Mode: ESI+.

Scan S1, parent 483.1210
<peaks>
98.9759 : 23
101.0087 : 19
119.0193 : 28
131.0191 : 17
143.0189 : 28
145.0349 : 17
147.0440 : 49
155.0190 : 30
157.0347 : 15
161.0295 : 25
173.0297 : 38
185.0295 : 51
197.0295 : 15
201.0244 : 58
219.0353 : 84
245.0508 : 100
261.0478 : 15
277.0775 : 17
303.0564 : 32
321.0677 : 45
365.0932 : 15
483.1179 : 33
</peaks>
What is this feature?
Losses from the precursor: C6H10O5 to 321.0677. Tentative formulas, best first: C18H24N2NaO12+ (91% of fragment height). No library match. Energy setting: 27.5.

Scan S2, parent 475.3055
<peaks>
55.0551 : 22 (C4H7+)
67.0551 : 81 (C5H7+)
69.0707 : 26 (C5H9+)
79.0549 : 83 (C6H7+)
81.0342 : 15 (C5H5O+)
81.0706 : 88 (C6H9+)
83.0498 : 15 (C5H7O+)
83.0862 : 15 (C6H11+)
91.0548 : 62 (C7H7+)
93.0705 : 83 (C7H9+)
95.0497 : 19 (C6H7O+)
95.0861 : 35 (C7H11+)
105.0703 : 42 (C8H9+)
107.0860 : 36 (C8H11+)
119.0858 : 24 (C9H11+)
121.1015 : 19 (C9H13+)
129.0701 : 14 (C10H9+)
147.1169 : 30 (C11H15+)
149.1327 : 22 (C11H17+)
171.1169 : 25 (C13H15+)
207.1382 : 35 (C13H19O2+)
475.3076 : 100 (precursor)
</peaks>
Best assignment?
Best ion formula, uncertain: C28H43O6+. Confidence 0.59. Energy setting: 27.5.

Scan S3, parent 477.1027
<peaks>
258.0523 : 17 (C14H10O5+•)
286.0472 : 40 (C15H10O6+•)
301.0706 : 100 (C16H13O6+)
477.1030 : 6 (precursor)
</peaks>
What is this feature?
[M+H]+ of C22H20O12; a weak lead is Chrysoeriol glucuronide, COc1cc(-c2cc(=O)c3c(O)cc(OC4OC(C(=O)O)C(O)C(O)C4O)cc3o2)ccc1O or something close to it. Likely class: Flavonoids. Confidence 0.52. Energy setting: 27.5.
Possible structures for C22H20O12 [M+H]+ (probability): Chrysoeriol glucuronide, COc1cc(-c2cc(=O)c3c(O)cc(OC4OC(C(=O)O)C(O)C(O)C4O)cc3o2)ccc1O 0.26; Diosmetin 7-glucuronide, COc1ccc(-c2cc(=O)c3c(O)cc(OC4OC(C(=O)O)C(O)C(O)C4O)cc3o2)cc1O 0.17; other 0.57

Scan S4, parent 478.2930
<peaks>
55.0552 : 4 (C4H7+)
67.0552 : 6 (C5H7+)
69.0707 : 5 (C5H9+)
79.0551 : 2
81.0707 : 5 (C6H9+)
95.0861 : 4 (C7H11+)
98.0606 : 9 (C5H8NO+)
302.0741 : 2
306.2793 : 100 (C20H36NO+)
</peaks>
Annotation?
Likely GP-NAE 18:2, CCCCCC=CCC=CCCCCCCCC(=O)NCCOP(=O)(O)OCC(O)CO or a close isomer (C23H44NO7P, [M+H]+). Likely class: Glycerophospholipids. Confidence 0.74. Energy setting: 27.5.
Possible structures for C23H44NO7P [M+H]+ (probability): GP-NAE 18:2, CCCCCC=CCC=CCCCCCCCC(=O)NCCOP(=O)(O)OCC(O)CO 0.74; other 0.26

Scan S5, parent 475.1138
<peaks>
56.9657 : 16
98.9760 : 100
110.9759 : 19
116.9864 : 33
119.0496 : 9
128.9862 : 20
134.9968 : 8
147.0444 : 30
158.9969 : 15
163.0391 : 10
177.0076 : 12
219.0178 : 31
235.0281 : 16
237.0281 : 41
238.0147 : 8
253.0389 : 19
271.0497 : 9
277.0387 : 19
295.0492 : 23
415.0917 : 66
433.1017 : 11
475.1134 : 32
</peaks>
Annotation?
Probably not a sample metabolite as such: calcium adduct ion, CaC18H27O12+. Confidence 0.82. Energy setting: 27.5.

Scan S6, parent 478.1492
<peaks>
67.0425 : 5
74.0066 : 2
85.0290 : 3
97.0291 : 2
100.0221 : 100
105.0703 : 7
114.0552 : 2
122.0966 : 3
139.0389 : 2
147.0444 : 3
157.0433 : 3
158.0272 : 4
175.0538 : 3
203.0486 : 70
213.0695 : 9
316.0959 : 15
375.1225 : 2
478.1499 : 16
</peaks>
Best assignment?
Losses from the precursor: C6H10O5 to 316.0959. Tentative formulas, best first: C18H28N3O10S+ (90% of fragment height). Under C18H28N3O10S+: main product ions: 316.0959 C12H18N3O5S+, 105.0703 C8H9+, 100.0221 C4H6NS+. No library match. Energy setting: 27.5.

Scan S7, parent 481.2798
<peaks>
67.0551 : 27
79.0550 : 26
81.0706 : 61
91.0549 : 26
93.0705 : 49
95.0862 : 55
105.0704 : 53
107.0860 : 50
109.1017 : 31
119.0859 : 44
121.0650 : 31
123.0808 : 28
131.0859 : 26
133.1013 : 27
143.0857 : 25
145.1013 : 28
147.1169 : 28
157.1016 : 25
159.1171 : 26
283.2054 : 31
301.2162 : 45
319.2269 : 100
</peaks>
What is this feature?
Losses from the precursor: C6H10O5 to 319.2269, C6H12O6 to 301.2162. Low-mass fragments fit 159.1171 C12H15+, 157.1016 C12H13+, 147.1169 C11H15+, 145.1013 C11H13+, 143.0857 C11H11+, 133.1013 C10H13+, 131.0859 C10H11+, 123.0808 C8H11O+, 121.0650 C8H9O+, 119.0859 C9H11+, 109.1017 C8H13+, 107.0860 C8H11+, 105.0704 C8H9+, 95.0862 C7H11+, 93.0705 C7H9+, 91.0549 C7H7+. No confident formula. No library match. Energy setting: 27.5.

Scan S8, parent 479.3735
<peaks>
55.0551 : 15 (C4H7+)
57.0707 : 17 (C4H9+)
69.0706 : 23 (C5H9+)
71.0863 : 16 (C5H11+)
81.0704 : 22 (C6H9+)
83.0861 : 16 (C6H11+)
85.1019 : 17 (C6H13+)
93.0705 : 19 (C7H9+)
95.0858 : 20 (C7H11+)
105.0702 : 21 (C8H9+)
107.0496 : 14 (C7H7O+)
107.0858 : 21 (C8H11+)
109.1014 : 16 (C8H13+)
119.0859 : 15 (C9H11+)
121.1014 : 13 (C9H13+)
131.0856 : 15 (C10H11+)
133.1010 : 14 (C10H13+)
161.1323 : 14 (C12H17+)
189.0911 : 14 (C12H13O2+)
425.3441 : 33
443.3524 : 100 (C29H47O3+)
461.3613 : 27
</peaks>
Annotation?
Likely formula C29H50O5 ([M+H]+, ion C29H51O5+). Confidence 0.87. Energy setting: 27.5.

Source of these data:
Source given for the study: Biancaea decapetala
MS platform: Q Exactive
Study: Reference metabolome of Biancaea decapetala, several tissues, redundant spectra removed
